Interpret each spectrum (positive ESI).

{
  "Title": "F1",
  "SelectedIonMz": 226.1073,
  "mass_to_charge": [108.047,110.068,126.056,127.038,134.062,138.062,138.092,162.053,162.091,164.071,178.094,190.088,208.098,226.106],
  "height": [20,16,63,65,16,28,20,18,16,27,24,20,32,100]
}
Ion formula C11H16NO4+; adduct and structure open. Observed at 35 s.

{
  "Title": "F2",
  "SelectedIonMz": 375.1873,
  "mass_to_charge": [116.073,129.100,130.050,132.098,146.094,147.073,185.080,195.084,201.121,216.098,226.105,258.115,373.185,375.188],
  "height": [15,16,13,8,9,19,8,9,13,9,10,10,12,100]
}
Ion C15H27N4O7+, likely [M+H]+ of C15H26N4O7; structure open. A better scan would help confirm this. Observed at 46 s.
Chance of each structure for C15H26N4O7 [M+H]+: Asn-Glu-Leu, CC(C)CC(NC(=O)C(CCC(=O)O)NC(=O)C(N)CC(N)=O)C(=O)O (0.11); Asn-Glu-Ile, CCC(C)C(NC(=O)C(CCC(=O)O)NC(=O)C(N)CC(N)=O)C(=O)O (0.07); something else (0.82)

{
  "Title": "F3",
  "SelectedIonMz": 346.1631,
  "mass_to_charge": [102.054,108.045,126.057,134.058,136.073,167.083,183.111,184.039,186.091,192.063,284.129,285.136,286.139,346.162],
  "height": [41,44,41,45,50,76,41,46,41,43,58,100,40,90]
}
Tentative composition C19H24NO5+. A better scan would help confirm this. Observed at 61 s.

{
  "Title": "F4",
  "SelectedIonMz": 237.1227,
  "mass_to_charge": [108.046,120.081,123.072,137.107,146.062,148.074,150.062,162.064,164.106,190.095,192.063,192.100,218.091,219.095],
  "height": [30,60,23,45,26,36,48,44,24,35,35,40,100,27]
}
Tentative composition C12H17N2O3+. A better scan would help confirm this. Much of the strong signal is not assigned to this ion. Observed at 64 s.

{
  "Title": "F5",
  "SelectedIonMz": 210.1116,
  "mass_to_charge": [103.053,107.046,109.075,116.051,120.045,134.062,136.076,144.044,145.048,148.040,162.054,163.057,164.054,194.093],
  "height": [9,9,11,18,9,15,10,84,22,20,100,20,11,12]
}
Ion C11H16NO3+, likely [M+H]+ of C11H15NO3; structure open. Observed at 65 s.
Chance of each structure for C11H15NO3 [M+H]+: p-Lactophenetide, CCOc1ccc(NC(=O)C(C)O)cc1 (0.10); something else (0.90)

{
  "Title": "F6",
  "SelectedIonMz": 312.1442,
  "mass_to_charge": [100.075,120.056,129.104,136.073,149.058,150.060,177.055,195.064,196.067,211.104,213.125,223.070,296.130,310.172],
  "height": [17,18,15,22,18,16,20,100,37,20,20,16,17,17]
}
Tentative composition C15H22NO6+. A better scan would help confirm this. Observed at 65 s.

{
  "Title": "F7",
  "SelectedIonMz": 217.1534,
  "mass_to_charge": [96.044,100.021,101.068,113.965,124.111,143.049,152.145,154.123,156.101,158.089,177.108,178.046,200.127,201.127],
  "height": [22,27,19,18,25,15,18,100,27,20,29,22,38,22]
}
Formula candidates: C10H21N2O3+ (33% of fragment height). Top candidate: [M+H]+ of C10H20N2O3. Mass differences fit NH3 to 200.127. Observed at 69 s.

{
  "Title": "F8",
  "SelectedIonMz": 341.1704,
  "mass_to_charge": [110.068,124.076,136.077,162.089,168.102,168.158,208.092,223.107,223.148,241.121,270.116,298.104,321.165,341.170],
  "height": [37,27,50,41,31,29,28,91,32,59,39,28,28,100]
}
Tentative composition C16H25N2O6+. Another ion of the same compound would help confirm this. Observed at 71 s.

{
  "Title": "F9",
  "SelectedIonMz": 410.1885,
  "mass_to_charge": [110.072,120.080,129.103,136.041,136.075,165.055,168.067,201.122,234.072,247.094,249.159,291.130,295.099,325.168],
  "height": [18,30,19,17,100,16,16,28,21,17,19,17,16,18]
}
By mass alone: 129.103 C6H13N2O+. Observed at 78 s.

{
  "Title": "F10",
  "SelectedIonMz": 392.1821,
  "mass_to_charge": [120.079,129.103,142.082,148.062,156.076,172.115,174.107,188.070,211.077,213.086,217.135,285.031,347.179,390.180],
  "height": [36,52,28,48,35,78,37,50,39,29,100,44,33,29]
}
By mass alone: 129.103 C6H13N2O+. Observed at 81 s.

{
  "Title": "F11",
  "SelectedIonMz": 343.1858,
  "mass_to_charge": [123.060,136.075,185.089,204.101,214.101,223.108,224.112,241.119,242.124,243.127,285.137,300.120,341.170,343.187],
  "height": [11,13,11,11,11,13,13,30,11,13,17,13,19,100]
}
No annotation. Observed at 83 s.

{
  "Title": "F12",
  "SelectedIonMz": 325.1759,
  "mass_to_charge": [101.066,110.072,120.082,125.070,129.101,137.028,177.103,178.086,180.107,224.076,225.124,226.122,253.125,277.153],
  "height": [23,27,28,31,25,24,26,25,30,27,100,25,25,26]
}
Formula candidates: C16H25N2O5+ (62% of fragment height). Observed at 85 s.

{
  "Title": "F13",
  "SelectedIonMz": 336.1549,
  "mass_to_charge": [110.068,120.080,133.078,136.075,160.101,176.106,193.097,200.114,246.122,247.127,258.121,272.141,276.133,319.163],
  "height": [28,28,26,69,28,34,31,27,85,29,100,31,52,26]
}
Tentative composition C16H22N3O5+. This spectrum alone may not be enough to confirm it. Observed at 91 s.
Chance of each structure for C16H21N3O5 [M+H]+: Tyr-Pro-Gly, NC(Cc1ccc(O)cc1)C(=O)N1CCCC1C(=O)NCC(=O)O (0.38); something else (0.62)

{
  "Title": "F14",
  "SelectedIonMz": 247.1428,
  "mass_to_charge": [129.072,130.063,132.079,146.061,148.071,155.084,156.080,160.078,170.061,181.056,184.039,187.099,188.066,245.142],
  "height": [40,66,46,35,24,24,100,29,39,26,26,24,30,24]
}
Ion formula C14H19N2O2+; adduct and structure open. A better scan would help confirm this. Much of the strong signal is not assigned to this ion. Observed at 92 s.

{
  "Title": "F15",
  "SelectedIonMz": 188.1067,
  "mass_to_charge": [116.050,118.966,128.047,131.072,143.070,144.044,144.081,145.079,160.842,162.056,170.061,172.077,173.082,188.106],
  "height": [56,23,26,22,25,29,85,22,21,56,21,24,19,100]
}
Ion C12H14NO+, likely [M+H]+ of C12H13NO; structure open. Much of the strong signal is not assigned to this ion. Observed at 100 s.

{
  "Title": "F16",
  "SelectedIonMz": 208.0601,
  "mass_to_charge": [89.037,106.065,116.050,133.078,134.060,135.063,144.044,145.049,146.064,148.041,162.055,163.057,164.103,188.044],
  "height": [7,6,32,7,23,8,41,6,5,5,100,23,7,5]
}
Tentative composition C10H10NO4+. A better scan would help confirm this. Observed at 119 s.

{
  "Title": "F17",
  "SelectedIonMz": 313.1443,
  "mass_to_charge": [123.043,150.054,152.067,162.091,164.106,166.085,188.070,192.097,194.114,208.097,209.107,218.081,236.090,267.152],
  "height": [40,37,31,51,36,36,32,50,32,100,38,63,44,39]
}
Unassigned. Observed at 122 s.

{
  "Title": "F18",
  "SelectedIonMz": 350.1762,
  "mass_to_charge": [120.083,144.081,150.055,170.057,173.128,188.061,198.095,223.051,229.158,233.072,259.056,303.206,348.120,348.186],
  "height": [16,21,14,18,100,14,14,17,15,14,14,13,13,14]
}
By mass alone: 144.081 C10H10N+. Observed at 136 s.

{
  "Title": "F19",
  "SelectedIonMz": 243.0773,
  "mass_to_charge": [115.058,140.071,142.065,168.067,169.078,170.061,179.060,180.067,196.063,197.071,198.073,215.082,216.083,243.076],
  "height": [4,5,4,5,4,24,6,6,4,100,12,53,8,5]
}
Reads as calcium adduct ion (CaC10H16N2ONa+). Observed at 151 s.

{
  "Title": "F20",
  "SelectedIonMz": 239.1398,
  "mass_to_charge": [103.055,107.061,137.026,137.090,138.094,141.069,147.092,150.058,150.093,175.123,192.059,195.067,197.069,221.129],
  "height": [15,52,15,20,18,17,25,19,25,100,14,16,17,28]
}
Ion C12H19N2O3+, likely [M+H]+ of C12H18N2O3; structure open. A better scan would help confirm this. Observed at 155 s.

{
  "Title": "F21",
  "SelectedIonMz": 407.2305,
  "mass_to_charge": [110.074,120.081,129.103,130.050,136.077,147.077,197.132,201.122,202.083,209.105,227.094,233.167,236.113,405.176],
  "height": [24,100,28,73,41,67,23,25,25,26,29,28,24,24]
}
By mass alone: 136.077 C8H10NO+, 120.081 C8H10N+. Commonly read as 136.077 (tyrosine immonium), 120.081 (phenylalanine immonium), though other structures fit. Observed at 155 s.

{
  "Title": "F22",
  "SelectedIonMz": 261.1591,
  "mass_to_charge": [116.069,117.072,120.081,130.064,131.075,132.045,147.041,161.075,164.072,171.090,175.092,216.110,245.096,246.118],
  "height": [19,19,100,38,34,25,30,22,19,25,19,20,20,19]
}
Tentative composition C15H21N2O2+. Much of the strong signal is not assigned to this ion. Observed at 156 s.

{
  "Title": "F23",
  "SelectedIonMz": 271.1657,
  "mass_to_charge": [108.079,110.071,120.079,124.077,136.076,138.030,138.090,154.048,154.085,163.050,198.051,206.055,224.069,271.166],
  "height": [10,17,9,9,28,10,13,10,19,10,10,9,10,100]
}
By mass alone: 124.077 C7H10NO+. Observed at 159 s.

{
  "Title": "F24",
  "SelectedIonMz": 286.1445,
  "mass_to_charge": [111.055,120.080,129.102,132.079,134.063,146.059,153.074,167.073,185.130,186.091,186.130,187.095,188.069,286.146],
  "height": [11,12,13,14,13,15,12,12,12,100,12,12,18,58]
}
Tentative composition C17H20NO3+. Observed at 163 s.

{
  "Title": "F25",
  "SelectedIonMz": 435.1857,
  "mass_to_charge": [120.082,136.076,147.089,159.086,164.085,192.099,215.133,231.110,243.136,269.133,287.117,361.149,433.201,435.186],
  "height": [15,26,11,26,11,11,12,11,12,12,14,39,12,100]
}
Unknown. Observed at 165 s.

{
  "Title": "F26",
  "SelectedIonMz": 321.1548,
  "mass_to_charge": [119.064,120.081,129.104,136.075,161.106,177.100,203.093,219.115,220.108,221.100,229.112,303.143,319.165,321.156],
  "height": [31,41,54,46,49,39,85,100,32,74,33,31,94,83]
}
Mass differences fit H2O to 303.143. By mass alone: 120.081 C8H10N+. Commonly read as 120.081 (phenylalanine immonium), though other structures fit. Observed at 168 s.

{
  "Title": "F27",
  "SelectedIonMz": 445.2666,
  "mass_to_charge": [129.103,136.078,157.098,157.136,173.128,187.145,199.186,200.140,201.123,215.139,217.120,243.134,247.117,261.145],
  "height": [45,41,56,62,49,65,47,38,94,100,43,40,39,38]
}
By mass alone: 129.103 C6H13N2O+. Observed at 171 s.

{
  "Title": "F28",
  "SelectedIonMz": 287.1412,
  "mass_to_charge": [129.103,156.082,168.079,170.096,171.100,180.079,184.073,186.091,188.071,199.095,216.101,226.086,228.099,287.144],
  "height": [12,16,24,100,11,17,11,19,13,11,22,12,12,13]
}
Ion C16H19N2O3+, likely [M+H]+ of C16H18N2O3; structure open. A better scan would help confirm this. Observed at 172 s.

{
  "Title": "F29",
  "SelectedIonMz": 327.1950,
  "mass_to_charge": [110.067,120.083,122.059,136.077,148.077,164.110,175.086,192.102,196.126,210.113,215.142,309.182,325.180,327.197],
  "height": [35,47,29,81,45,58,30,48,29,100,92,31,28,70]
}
Mass differences fit H2O to 309.182. Observed at 176 s.

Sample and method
Listed for the study as a whole: Homo sapiens, Rattus norvegicus
Mass spectrometer: maXis
Preparation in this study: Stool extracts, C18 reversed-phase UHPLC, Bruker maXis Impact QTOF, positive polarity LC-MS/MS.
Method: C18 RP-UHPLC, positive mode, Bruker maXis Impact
Material: stool
Dataset: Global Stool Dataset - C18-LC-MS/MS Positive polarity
